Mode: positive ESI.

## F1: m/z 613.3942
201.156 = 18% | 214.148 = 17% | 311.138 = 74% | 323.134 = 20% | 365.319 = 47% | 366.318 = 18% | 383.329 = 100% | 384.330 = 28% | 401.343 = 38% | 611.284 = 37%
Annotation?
Tentative composition C33H57O10+. A better scan would help confirm this. Observed at 4.6 min.

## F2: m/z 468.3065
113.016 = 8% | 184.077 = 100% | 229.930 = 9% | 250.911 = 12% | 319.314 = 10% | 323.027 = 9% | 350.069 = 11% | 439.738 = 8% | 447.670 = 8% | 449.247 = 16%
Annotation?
Tentative composition C22H47NO7P+. A better scan would help confirm this. Estimated probability 0.84. Observed at 5.3 min.
Assigned peaks: 184.077 C12H10NO+

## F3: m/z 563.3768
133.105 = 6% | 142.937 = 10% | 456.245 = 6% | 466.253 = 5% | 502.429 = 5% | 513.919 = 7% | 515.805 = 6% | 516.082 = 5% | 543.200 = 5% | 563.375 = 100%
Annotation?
Tentative composition C27H56NaO10+. This ion alone may not settle the call. Observed at 4.6 min.

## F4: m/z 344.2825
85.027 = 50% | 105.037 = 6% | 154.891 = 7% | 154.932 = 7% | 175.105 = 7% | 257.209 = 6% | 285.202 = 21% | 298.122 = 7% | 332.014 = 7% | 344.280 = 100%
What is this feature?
Tentative composition C19H38NO4+. Observed at 4.9 min.

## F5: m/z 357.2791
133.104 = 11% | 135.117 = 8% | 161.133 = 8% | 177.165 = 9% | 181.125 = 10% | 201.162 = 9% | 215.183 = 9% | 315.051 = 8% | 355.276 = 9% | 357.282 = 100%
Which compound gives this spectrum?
Composition C24H37O2+; not identified further. A better scan would help confirm this. Observed at 4.4 min.

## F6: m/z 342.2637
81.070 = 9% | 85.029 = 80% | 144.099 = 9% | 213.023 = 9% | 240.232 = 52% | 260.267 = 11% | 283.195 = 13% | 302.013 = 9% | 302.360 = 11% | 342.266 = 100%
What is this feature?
Composition C19H36NO4+; not identified further. A better scan would help confirm this. Estimated probability 0.96. Observed at 4.6 min.
Assigned peaks: 81.070 C6H9+ | 85.029 C4H5O2+ | 240.232 C15H30NO+ loss of C4H6O3 | 342.266 C19H36NO4+ precursor

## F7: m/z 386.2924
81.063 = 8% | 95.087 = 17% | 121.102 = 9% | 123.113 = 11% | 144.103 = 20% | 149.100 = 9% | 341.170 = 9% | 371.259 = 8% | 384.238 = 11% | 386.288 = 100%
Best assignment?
Fragments with one fitting formula: 95.087 C7H11+. Formula: undetermined. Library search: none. Observed at 4.8 min.

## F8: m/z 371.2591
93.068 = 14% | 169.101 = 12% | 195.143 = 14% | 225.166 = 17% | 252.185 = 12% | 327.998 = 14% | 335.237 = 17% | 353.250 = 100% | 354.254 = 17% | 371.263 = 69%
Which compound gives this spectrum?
Tentative composition C24H35O3+. Estimated probability 0.78. Observed at 4.5 min.
Assigned peaks: 169.101 C13H13+ | 225.166 C17H21+ loss of C7H14O3 | 335.237 C24H31O+ loss of 2 H2O | 353.250 C24H33O2+ loss of H2O | 371.263 C24H35O3+ precursor

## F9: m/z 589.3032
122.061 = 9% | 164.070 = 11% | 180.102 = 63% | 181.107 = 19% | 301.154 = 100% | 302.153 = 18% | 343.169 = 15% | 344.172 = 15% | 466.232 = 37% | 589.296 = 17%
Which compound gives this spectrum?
C33H41N4O6+; most likely C33H40N4O6 as [M+H]+. No structure assigned. Class: Tetrapyrroles and derivatives. Estimated probability 0.89. Observed at 4.6 min.
Candidates for C33H40N4O6 [M+H]+, with the chance of each: C=CC1=C(C)C(Cc2[nH]c(Cc3[nH]c(CC4NC(=O)C(C)=C4C=C)c(C)c3CCC(=O)O)c(CCC(=O)O)c2C)NC1=O: 22% | CCC1=C(C)C(=O)NC1=Cc1[nH]c(Cc2[nH]c(C=C3NC(=O)C(C)=C3CC)c(C)c2CCC(=O)O)c(CCC(=O)O)c1C: 3% | C=CC1=C(C)C(Cc2[nH]c(Cc3[nH]c(CC4NC(=O)C(C=C)=C4C)c(C)c3CCC(=O)O)c(CCC(=O)O)c2C)NC1=O (in silico): 3% | other: 72%
Assigned peaks: 122.061 C7H8NO+

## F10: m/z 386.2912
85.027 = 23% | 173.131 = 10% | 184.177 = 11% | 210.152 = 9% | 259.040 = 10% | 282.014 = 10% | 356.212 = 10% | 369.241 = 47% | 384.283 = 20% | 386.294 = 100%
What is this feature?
Tentative composition C21H40NO5+. A better scan would help confirm this. Observed at 4.7 min.

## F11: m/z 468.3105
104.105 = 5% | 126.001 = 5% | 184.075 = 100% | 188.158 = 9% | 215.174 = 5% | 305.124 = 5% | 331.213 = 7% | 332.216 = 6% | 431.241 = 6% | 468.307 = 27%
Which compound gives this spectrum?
Tentative composition C22H47NO7P+. Estimated probability 0.84. Observed at 5.3 min.
Assigned peaks: 184.075 C5H15NO4P+ | 468.307 C22H47NO7P+ precursor

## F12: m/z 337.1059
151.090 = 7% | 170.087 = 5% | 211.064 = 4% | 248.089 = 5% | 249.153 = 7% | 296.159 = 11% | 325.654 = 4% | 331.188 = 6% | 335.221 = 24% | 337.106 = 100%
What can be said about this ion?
Tentative composition C20H17O5+. A better scan would help confirm this. Observed at 5.2 min.

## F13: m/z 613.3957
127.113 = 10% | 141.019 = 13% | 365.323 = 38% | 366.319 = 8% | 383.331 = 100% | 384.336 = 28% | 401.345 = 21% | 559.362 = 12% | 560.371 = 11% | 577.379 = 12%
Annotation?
Tentatively cholestane-3,7,12,25-tetrol-3-glucuronide, CC(CCCC(C)(C)O)C1CCC2C3C(O)CC4CC(OC5OC(C(=O)O)C(O)C(O)C5O)CCC4(C)C3CC(O)C12C or a related isomer (C33H56O10, [M+H]+). Class: Steroids and steroid derivatives. Estimated probability 0.51. Observed at 4.8 min.
Candidates for C33H56O10 [M+H]+, with the chance of each: cholestane-3,7,12,25-tetrol-3-glucuronide, CC(CCCC(C)(C)O)C1CCC2C3C(O)CC4CC(OC5OC(C(=O)O)C(O)C(O)C5O)CCC4(C)C3CC(O)C12C: 20% | other: 80%
Assigned peaks: 127.113 C8H15O+ | 141.019 C6H5O4+ | 383.331 C27H43O+ | 401.345 C27H45O2+ | 559.362 C33H51O7+ loss of 3 H2O | 577.379 C33H53O8+ loss of 2 H2O

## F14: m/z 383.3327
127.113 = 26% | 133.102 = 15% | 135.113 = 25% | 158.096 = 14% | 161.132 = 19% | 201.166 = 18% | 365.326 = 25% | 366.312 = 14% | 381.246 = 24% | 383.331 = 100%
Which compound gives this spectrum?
Tentative composition C27H43O+. Observed at 5.3 min.

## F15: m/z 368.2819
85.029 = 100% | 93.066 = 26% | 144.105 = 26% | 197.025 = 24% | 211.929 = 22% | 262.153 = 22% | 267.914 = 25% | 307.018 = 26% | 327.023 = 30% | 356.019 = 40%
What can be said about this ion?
Fragments with one fitting formula: 85.029 C4H5O2+. Formula: undetermined. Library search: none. Observed at 4.9 min.

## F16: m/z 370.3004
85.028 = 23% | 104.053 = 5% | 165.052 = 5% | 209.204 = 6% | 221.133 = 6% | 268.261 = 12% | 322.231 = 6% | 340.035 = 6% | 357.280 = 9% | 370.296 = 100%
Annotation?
Tentative composition C21H40NO4+. A better scan would help confirm this. Observed at 5.3 min.

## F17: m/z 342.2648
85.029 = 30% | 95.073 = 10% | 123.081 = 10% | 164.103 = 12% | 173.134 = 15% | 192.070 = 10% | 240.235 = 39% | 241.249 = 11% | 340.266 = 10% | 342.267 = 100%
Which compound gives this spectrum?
Tentative composition C19H36NO4+. A better scan would help confirm this. Observed at 4.6 min.

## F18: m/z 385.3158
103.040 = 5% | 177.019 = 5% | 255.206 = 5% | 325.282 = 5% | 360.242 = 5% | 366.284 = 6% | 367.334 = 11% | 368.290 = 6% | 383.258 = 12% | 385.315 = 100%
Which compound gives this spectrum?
Losses from the precursor: NH3 to 368.290. Fragments with one fitting formula: 103.040 C4H7O3+. Formula: undetermined. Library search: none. Observed at 5.1 min.

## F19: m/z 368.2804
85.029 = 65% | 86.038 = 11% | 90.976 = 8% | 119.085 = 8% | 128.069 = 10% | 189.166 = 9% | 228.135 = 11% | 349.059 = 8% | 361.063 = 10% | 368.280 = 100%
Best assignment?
Tentative composition C21H38NO4+. Estimated probability 0.76. Observed at 4.9 min.
Assigned peaks: 85.029 C4H5O2+ | 119.085 C9H11+ | 189.166 C14H21+ loss of C7H17NO4 | 368.280 C21H38NO4+ precursor

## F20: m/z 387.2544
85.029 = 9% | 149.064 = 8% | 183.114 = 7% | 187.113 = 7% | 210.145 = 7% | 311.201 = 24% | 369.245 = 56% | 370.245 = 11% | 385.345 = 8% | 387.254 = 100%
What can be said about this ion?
Tentative composition C24H35O4+. Estimated probability 0.66. Observed at 4.7 min.
Assigned peaks: 85.029 C4H5O2+ | 187.113 C13H15O+ | 311.201 C21H27O2+ loss of C3H8O2 | 369.245 C24H33O3+ loss of H2O | 387.254 C24H35O4+ precursor

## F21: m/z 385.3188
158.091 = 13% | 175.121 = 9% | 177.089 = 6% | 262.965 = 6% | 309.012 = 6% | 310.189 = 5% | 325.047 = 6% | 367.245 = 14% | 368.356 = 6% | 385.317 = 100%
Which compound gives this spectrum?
Formula: undetermined. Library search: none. Observed at 5.1 min.

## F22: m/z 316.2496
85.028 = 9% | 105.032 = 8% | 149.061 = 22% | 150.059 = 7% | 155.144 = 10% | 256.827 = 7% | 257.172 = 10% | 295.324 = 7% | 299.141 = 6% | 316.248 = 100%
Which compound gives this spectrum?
Tentative composition C17H34NO4+. Observed at 4.3 min.

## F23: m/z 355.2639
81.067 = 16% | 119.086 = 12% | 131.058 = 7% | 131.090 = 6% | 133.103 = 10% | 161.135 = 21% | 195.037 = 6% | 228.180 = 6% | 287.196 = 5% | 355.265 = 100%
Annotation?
Fragments with one fitting formula: 133.103 C10H13+, 119.086 C9H11+. Formula: undetermined. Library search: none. Observed at 5.1 min.

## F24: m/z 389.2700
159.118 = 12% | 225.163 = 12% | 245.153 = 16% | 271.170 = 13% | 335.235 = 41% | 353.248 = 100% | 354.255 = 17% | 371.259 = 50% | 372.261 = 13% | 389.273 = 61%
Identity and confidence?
Tentatively 7-Ketodeoxycholic acid, CC(CCC(=O)O)C1CCC2C3C(=O)CC4CC(O)CCC4(C)C3CC(O)C12C (C24H38O5, [M+H-H2O]+). Estimated probability 0.69. Observed at 4.2 min.
Candidates, with the chance of each: 7-Ketodeoxycholic acid, CC(CCC(=O)O)C1CCC2C3C(=O)CC4CC(O)CCC4(C)C3CC(O)C12C as [M+H-H2O]+: 69% | CC(CCC(=O)O)C1CCC2C3=CCC4CC(O)CCC4(C)C3=CC(O)C21C as [M+H]+: 4% | other: 27%
Assigned peaks: 159.118 C12H15+ | 225.163 C17H21+ loss of C7H16O4 | 245.153 C16H21O2+ loss of C8H16O2 | 271.170 C18H23O2+ loss of C6H14O2 | 353.248 C24H33O2+ loss of 2 H2O | 371.259 C24H35O3+ loss of H2O | 389.273 C24H37O4+ precursor

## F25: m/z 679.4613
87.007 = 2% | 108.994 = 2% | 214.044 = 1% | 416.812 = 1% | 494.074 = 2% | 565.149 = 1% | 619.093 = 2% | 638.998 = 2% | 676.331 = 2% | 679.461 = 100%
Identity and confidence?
Tentative composition C33H68NaO12+. This ion alone may not settle the call. Observed at 5.1 min.

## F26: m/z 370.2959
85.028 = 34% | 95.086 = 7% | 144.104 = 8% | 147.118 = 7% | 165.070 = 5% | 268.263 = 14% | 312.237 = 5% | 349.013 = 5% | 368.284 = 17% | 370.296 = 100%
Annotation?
Tentative composition C21H40NO4+. Observed at 5.2 min.

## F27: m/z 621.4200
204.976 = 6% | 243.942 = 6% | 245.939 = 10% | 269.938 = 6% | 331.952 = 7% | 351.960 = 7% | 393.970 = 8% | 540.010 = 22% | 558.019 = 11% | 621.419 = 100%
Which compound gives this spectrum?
Composition C30H62NaO11+; not identified further. This ion alone may not settle the call. Observed at 4.9 min.

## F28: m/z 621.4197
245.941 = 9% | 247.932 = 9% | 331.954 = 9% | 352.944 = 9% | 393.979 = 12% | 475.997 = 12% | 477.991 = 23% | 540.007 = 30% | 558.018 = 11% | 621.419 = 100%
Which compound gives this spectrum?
Composition C30H62NaO11+; not identified further. This ion alone may not settle the call. Observed at 4.8 min.

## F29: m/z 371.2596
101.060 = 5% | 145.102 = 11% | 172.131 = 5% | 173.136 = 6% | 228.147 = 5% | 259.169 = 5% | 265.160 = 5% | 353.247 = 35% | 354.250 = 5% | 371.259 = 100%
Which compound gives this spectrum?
Tentative composition C24H35O3+. Estimated probability 0.80. Observed at 4.5 min.
Assigned peaks: 101.060 C5H9O2+ | 145.102 C11H13+ | 259.169 C17H23O2+ loss of C7H12O | 353.247 C24H33O2+ loss of H2O | 371.259 C24H35O3+ precursor

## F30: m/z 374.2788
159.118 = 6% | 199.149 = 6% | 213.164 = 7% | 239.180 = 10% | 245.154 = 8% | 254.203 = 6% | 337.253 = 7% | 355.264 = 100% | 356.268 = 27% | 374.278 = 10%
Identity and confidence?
Fragments with one fitting formula: 159.118 C12H15+. Formula: undetermined. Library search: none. Observed at 4.6 min.

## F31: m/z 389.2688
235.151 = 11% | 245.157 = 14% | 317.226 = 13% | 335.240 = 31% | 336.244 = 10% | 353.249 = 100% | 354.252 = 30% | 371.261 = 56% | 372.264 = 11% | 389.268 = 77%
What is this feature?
Tentatively 7-Ketodeoxycholic acid, CC(CCC(=O)O)C1CCC2C3C(=O)CC4CC(O)CCC4(C)C3CC(O)C12C (C24H38O5, [M+H-H2O]+). Estimated probability 0.68. Observed at 4.2 min.
Candidates, with the chance of each: 7-Ketodeoxycholic acid, CC(CCC(=O)O)C1CCC2C3C(=O)CC4CC(O)CCC4(C)C3CC(O)C12C as [M+H-H2O]+: 68% | CC(CCC(=O)O)C1CCC2C3=CCC4CC(O)CCC4(C)C3=CC(O)C21C as [M+H]+: 4% | other: 28%
Assigned peaks: 245.157 C16H21O2+ loss of C8H16O2 | 317.226 C24H29+ loss of H8O4 | 335.240 C24H31O+ loss of 3 H2O | 353.249 C24H33O2+ loss of 2 H2O | 371.261 C24H35O3+ loss of H2O | 389.268 C24H37O4+ precursor

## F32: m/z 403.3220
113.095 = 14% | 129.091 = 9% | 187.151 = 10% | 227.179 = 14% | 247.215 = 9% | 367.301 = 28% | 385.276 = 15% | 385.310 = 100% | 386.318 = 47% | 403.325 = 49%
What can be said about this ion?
Tentative composition C26H43O3+. Estimated probability 0.83. Observed at 4.5 min.
Assigned peaks: 129.091 C7H13O2+ | 187.151 C14H19+ | 227.179 C17H23+ loss of C9H20O3 | 367.301 C26H39O+ loss of 2 H2O | 385.310 C26H41O2+ loss of H2O | 403.325 C26H43O3+ precursor

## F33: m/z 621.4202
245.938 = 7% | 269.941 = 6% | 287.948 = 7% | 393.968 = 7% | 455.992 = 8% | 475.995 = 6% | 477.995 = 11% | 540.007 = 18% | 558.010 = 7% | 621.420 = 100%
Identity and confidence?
Composition C30H62NaO11+; not identified further. This ion alone may not settle the call. Observed at 4.9 min.

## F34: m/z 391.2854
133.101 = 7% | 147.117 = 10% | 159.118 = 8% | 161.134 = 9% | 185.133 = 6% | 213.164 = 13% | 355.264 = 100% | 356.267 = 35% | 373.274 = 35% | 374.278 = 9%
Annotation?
Likely cholic acid, CC(CCC(=O)O)C1CCC2C3C(O)CC4CC(O)CCC4(C)C3CC(O)C12C or a close isomer (C24H40O5, [M+H-H2O]+). Estimated probability 0.75. Observed at 4.5 min.
Candidates, with the chance of each: cholic acid, CC(CCC(=O)O)C1CCC2C3C(O)CC4CC(O)CCC4(C)C3CC(O)C12C as [M+H-H2O]+: 36% | CC(CCC(=O)O)C1CCC2C3CCC4CC(O)CCC4(C)C34OC4CC12C as [M+H]+: 4% | 3beta-Hydroxy-11-oxo-5beta-cholan-24-oic Acid, CC(CCC(=O)O)C1CCC2C3CCC4CC(O)CCC4(C)C3C(=O)CC12C as [M+H]+: 4% | CC(CCC(=O)O)C1CCC2C3C(O)CC4CC(O)CCC4(C)C3C(O)CC12C as [M+H-H2O]+: 4% | 3alpha,12alpha,15alpha-Trihydroxy-5beta-cholan-24-oic Acid, CC(CCC(=O)O)C1CC(O)C2C3CCC4CC(O)CCC4(C)C3CC(O)C12C as [M+H-H2O]+: 4% | other: 48%
Assigned peaks: 133.101 C10H13+ | 147.117 C11H15+ | 159.118 C12H15+ | 161.134 C12H17+ | 185.133 C14H17+ | 213.164 C16H21+ loss of C8H18O4 | 355.264 C24H35O2+ loss of 2 H2O | 373.274 C24H37O3+ loss of H2O

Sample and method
Source: Homo sapiens
Acquired on: impact
Preparation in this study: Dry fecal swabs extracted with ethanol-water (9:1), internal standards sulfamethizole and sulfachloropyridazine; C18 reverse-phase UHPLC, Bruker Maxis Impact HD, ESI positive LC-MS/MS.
Extract: ethanol-water (9:1)
Method: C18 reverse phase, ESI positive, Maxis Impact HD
Clinical group: healthy
Material: feces
Time: day 12
Data set: Malawi Legume Study
Repository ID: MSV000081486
